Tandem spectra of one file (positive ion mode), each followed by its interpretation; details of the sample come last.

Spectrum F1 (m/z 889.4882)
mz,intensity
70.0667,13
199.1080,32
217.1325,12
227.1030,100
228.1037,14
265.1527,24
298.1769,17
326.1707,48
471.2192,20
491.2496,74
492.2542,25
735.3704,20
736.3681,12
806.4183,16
Unassigned. tR 4.8 min.

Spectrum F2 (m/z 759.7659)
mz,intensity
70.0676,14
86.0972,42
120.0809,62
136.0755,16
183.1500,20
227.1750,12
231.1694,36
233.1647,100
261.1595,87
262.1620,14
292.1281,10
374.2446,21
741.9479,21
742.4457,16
Fragments with one fitting formula: 120.0809 C8H10N+, 86.0972 C5H12N+. tR 4.9 min.

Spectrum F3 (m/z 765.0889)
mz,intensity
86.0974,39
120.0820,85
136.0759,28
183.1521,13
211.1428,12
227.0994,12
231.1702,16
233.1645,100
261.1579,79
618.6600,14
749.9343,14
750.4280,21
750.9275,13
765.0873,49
Fragments with one fitting formula: 120.0820 C8H10N+, 86.0974 C5H12N+. tR 4.9 min.

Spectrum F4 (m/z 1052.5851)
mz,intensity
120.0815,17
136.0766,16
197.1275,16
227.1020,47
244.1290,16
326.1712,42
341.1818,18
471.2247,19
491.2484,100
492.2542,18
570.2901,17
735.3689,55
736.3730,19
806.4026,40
Fragments with one fitting formula: 136.0766 C8H10NO+, 120.0815 C8H10N+. tR 4.9 min.

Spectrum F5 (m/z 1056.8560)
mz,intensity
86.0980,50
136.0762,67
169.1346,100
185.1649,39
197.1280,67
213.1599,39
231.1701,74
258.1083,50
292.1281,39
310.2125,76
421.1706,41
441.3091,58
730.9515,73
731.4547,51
Fragments with one fitting formula: 169.1346 C9H17N2O+, 136.0762 C8H10NO+. tR 5.0 min.

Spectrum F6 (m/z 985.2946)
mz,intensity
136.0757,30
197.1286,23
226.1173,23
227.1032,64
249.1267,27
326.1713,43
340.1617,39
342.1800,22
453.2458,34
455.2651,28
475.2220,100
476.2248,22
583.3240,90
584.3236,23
Not annotated. tR 5.0 min.

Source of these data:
Source given for the study: food metagenome
MS platform: maXis
Preparation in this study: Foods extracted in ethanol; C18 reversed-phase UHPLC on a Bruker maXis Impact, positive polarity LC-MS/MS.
Study design: Untargeted LC-MS/MS metabolomics of simple and complex foods extracted in ethanol, part of a global food survey (plate 1). Samples were run at different dilutions alongside solvent blanks and standard mixes.
Sample metadata: method: C18 RP-UHPLC, positive mode, maXis Impact; extract: ethanol; material: food; dose: 10x dilution
Title: FOOD Project - Plate 1
